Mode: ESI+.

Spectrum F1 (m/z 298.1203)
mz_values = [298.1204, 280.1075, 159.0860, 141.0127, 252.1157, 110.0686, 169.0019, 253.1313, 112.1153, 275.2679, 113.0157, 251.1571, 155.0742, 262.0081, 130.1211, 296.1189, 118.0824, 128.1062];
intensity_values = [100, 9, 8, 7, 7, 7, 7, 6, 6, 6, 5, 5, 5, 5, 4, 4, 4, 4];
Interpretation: Ion formula probably C15H21ClNO3+. It comes off at 2.4 min.

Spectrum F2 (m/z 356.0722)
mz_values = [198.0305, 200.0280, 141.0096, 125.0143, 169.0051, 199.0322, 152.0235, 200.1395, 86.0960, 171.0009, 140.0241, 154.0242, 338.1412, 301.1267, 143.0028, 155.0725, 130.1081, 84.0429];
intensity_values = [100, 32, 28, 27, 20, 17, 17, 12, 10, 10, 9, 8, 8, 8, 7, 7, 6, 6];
ann = ["C9H9ClNO2+", "C9H11ClNS+", "C7H6ClO+", "C7H6Cl+", "C8H6ClO2+", "", "", "", "C5H12N+", "", "", "", "", "", "", "", "", ""]
Interpretation: Ion formula probably C16H19ClNO4S+. Confidence 0.56. It comes off at 2.5 min.
Candidates for C16H18ClNO4S [M+H]+, with the chance of each: 11% CSC1CCN(C(C(=O)O)c2ccccc2Cl)CC1=CC(=O)O (in silico) | 3% COC(=O)C(c1ccccc1Cl)N1CCC(S)C(=CC(=O)O)C1 | 86% none of these

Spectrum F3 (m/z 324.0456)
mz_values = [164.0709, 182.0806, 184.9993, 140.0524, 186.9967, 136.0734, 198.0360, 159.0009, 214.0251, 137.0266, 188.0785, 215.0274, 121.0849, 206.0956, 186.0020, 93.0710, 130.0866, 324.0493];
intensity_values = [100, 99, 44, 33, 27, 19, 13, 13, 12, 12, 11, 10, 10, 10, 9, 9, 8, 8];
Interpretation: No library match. No formula scored well. Low-mass fragments fit 121.0849 C5H13O3+. It comes off at 2.5 min.

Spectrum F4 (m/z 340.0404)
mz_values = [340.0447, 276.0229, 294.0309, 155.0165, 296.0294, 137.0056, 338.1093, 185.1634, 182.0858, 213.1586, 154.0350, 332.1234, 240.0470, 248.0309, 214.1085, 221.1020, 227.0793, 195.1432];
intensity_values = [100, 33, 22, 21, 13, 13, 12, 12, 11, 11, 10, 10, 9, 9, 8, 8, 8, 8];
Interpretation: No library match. No formula scored well. Neutral losses: CH2O2 + H2O to 276.0229. It comes off at 2.6 min.

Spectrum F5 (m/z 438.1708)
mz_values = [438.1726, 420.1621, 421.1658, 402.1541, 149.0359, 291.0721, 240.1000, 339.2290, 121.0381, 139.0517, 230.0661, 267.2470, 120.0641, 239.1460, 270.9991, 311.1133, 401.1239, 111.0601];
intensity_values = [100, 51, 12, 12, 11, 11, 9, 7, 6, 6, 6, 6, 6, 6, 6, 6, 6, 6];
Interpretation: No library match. No formula scored well. It comes off at 2.7 min.

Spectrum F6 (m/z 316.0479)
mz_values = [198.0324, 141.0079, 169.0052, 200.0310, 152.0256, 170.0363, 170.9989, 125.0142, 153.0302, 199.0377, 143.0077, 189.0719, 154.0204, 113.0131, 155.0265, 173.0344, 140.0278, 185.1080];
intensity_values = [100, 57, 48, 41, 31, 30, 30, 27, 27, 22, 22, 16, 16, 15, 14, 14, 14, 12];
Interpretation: Ion formula probably C15H11ClN3O3+. It comes off at 2.7 min.

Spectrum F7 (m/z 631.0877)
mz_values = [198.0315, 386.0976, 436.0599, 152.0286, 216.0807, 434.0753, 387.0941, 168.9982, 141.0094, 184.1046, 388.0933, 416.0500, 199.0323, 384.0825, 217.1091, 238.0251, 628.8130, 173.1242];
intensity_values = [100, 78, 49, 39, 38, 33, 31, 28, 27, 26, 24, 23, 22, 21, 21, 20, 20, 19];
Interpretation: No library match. No formula scored well. It comes off at 2.7 min.

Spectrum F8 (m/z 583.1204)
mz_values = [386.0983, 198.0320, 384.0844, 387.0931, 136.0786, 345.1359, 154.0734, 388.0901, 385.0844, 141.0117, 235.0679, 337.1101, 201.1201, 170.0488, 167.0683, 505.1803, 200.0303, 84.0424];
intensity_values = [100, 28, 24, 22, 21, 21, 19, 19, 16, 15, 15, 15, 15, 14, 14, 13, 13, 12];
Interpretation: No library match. No formula scored well. It comes off at 2.7 min.

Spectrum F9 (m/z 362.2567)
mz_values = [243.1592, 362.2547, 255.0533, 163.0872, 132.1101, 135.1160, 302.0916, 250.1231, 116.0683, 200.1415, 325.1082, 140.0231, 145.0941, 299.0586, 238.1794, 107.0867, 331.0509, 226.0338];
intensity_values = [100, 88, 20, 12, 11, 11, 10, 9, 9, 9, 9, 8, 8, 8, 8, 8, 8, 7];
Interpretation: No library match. No formula scored well. Low-mass fragments fit 135.1160 C10H15+. It comes off at 2.7 min.

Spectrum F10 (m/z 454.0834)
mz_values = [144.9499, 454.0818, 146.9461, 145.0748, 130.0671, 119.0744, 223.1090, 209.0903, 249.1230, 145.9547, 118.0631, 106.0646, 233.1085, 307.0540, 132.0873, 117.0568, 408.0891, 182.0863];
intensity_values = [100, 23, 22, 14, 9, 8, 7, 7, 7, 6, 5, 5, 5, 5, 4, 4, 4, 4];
ann = ["C5H2ClOS+", "C19H21ClN3O6S+ precursor", "", "C9H9N2+", "C6H12NS+", "", "", "C10H13N2O3+", "C13H17N2O3+", "", "", "C7H8N+", "C15H18Cl+", "", "", "", "", ""]
Interpretation: Ion formula probably C19H21ClN3O6S+. Confidence 0.60. It comes off at 2.9 min.
Candidates for C19H20ClN3O6S [M+H]+, with the chance of each: 30% O=C(O)COCCNc1ccc(N2CC(CNC(=O)c3ccc(Cl)s3)OC2=O)cc1 | 19% O=C(NCC1CN(c2ccc(N(CCO)C(=O)CO)cc2)C(=O)O1)c1ccc(Cl)s1 | 51% none of these

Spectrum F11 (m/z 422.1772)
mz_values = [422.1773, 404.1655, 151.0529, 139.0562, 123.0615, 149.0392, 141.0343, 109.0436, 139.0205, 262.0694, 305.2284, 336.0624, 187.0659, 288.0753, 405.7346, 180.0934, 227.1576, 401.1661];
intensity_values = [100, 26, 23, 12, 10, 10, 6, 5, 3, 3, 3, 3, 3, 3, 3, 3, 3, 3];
ann = ["C22H26F2NO5+ precursor", "C22H24F2NO4+ (H2O lost)", "C12H7+", "C5H9F2O2+", "C5H9F2O+", "", "C7H6FO2+", "C7H6F+", "C4H5F2O3+", "C13H12NO5+", "", "", "", "C20H10F2+•", "", "", "", ""]
Interpretation: Ion formula probably C22H26F2NO5+. Class: Benzopyrans. Confidence 0.67. It comes off at 2.9 min.
Candidates for C22H25F2NO5 [M+H]+, with the chance of each: 32% OC1CC(C(O)CNCC(O)C2CCc3cc(F)ccc3O2)Oc2ccc(F)cc21 | 4% OC(CNCC(O)C1Oc2ccc(F)cc2CC1O)C1CCc2cc(F)ccc2O1 (in silico) | 3% Oc1cc(F)cc2c1OC(C(O)CNCC(O)C1CCc3cc(F)ccc3O1)CC2 | 61% none of these

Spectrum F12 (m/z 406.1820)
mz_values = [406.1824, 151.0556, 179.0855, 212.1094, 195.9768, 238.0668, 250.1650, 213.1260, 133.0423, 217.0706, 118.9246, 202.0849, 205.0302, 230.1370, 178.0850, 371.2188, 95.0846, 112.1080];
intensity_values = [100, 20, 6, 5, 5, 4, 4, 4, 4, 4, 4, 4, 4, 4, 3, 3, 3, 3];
ann = ["C22H26F2NO4+ precursor", "", "", "C8H16F2NO3+", "", "C12H10F2NO2+", "", "C15H17O+", "", "C13H9F2N+•", "", "C12H12NO2+", "", "C11H20NO4+", "C10H12NO2+", "", "C7H11+", ""]
Interpretation: [M+H]+ of C22H25F2NO4; best candidate, uncertain: Nebivolol, OC(CNCC(O)C1CCc2cc(F)ccc2O1)C1CCc2cc(F)ccc2O1. Class: Benzopyrans. Confidence 0.56. It comes off at 3.1 min.
Candidates for C22H25F2NO4 [M+H]+, with the chance of each: 56% Nebivolol, OC(CNCC(O)C1CCc2cc(F)ccc2O1)C1CCc2cc(F)ccc2O1 | 4% OCCN(CC(O)C1CCc2cc(F)ccc2O1)C1CCc2cc(F)ccc2O1 | 4% OCC(NCC(O)C1CCc2cc(F)ccc2O1)C1CCc2cc(F)ccc2O1 | 3% OCCNCC(O)(C1CCc2cc(F)ccc2O1)C1CCc2cc(F)ccc2O1 | 3% CC(O)(NCC(O)C1CCc2cc(F)ccc2O1)C1CCc2cc(F)ccc2O1 | 30% none of these

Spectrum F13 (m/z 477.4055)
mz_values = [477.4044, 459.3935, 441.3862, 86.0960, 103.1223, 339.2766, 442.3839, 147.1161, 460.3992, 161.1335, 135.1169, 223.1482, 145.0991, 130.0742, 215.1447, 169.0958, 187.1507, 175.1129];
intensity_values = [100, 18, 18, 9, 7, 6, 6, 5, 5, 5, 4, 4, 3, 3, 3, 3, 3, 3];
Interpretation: C29H53N2O3+; most likely C29H52N2O3 as [M+H]+. No structure assigned. It comes off at 3.3 min.

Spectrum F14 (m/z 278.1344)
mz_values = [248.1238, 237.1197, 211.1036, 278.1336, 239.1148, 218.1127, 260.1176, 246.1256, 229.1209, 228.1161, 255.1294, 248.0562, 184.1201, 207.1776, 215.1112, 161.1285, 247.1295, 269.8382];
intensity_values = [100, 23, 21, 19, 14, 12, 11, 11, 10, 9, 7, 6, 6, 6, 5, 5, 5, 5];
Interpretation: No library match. Tentative formulas, best first: C10H20N3O6+, score 0.14. Neutral losses: CH2O to 248.1238, C2H4O2 to 218.1127. It comes off at 4.2 min.

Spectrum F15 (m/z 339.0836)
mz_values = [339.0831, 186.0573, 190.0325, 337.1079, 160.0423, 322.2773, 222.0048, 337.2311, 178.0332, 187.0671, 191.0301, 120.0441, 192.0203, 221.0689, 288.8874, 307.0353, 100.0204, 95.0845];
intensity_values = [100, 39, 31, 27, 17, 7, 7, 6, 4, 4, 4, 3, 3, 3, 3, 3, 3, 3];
ann = ["C15H19N2O3S2+ precursor", "C8H12NO2S+", "C10H8NOS+", "", "C6H10NO2S+", "", "C10H8NOS2+", "", "", "", "C6H11N2OS2+", "C7H6NO+", "", "", "", "", "C4H6NS+", "C7H11+"]
Interpretation: Likely Pyochelin Methyl Ester, COC(=O)C1CSC(C2CSC(c3ccccc3O)=N2)N1C or a close isomer (C15H18N2O3S2, [M+H]+). Class: Carboxylic acids and derivatives. Confidence 0.74. It comes off at 4.4 min.
Candidates for C15H18N2O3S2 [M+H]+, with the chance of each: 45% Pyochelin Methyl Ester, COC(=O)C1CSC(C2CSC(c3ccccc3O)=N2)N1C | 21% Thiazostatin B, CN1C(C2CSC(c3ccccc3O)=N2)SCC1(C)C(=O)O | 7% CCN1C(C(=O)O)CSC1C1CSC(c2ccccc2O)=N1 | 27% none of these

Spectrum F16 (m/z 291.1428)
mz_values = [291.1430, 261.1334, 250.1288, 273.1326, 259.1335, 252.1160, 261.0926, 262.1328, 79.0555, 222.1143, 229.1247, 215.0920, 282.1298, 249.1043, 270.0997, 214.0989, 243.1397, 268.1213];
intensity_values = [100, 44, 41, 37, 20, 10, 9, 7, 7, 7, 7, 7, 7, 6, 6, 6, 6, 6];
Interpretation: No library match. No formula scored well. Neutral losses: H2O to 273.1326, CH4S to 243.1397. It comes off at 4.6 min.

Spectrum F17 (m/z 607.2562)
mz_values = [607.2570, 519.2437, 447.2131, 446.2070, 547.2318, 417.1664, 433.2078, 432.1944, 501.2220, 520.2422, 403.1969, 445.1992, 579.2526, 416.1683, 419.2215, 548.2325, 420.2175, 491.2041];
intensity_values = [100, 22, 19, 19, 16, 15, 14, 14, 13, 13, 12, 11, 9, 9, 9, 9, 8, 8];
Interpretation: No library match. No formula scored well. Neutral losses: C2H4O2 to 547.2318. It comes off at 6.0 min.

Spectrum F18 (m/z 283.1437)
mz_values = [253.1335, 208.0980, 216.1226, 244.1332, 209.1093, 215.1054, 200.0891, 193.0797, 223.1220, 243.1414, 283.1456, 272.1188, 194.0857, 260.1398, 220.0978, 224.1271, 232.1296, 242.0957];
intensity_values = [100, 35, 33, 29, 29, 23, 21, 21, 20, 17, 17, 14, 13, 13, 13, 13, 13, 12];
ann = ["C16H17N2O+ (CH2O lost)", "C14H12N2+•", "", "C15H18NO2+ (C2HN lost)", "", "C14H15O2+ (C3H4N2 lost)", "", "", "C15H15N2+ (C2H4O2 lost)", "", "C17H19N2O2+ precursor", "", "", "", "C15H12N2+•", "", "", ""]
Interpretation: C17H19N2O2+; most likely C17H18N2O2 as [M+H]+. No structure assigned. Confidence 0.88. It comes off at 6.1 min.
Candidates for C17H18N2O2 [M+H]+, with the chance of each: 7% CC12CCC(C(=O)O)(c3nc4ccccc4nc31)C2(C)C | 5% Lysergic acid methyl ester, COC(=O)C1C=C2c3cccc4[nH]cc(c34)CC2N(C)C1 | 88% none of these

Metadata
Sample origin: Homo sapiens
Acquired on: maXis
Sample metadata: extract: methanol-water (1:1); clinical group: liver cirrhosis; material: feces; method: reverse phase C18, ESI positive, maXis II
Study: twin study
